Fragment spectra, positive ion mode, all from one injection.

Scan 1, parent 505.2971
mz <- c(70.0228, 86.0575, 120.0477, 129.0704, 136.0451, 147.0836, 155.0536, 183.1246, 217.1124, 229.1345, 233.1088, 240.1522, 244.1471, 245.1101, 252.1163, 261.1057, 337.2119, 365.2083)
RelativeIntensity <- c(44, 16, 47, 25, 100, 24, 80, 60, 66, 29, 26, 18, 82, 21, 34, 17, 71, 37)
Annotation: No formula scored well. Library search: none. tR 179 s.

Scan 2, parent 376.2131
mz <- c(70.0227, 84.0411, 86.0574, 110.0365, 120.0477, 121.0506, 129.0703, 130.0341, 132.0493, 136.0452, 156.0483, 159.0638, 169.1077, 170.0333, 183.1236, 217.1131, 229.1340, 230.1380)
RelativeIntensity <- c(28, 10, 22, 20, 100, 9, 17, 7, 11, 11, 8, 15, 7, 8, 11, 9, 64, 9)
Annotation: By mass alone: 169.1077 C7H13N4O+. No formula scored well. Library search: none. tR 179 s.

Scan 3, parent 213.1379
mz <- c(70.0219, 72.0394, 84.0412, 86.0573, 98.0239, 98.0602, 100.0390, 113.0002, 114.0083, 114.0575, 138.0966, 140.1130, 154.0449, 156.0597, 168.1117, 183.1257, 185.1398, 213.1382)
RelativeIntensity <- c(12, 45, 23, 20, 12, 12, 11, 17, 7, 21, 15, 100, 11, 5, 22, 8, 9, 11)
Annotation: No formula scored well. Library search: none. tR 178 s.

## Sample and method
MS platform: impact HD
This injection: run type: medium control; medium: Nutrient Broth; time: 96 h; material: bacterial culture extract
Data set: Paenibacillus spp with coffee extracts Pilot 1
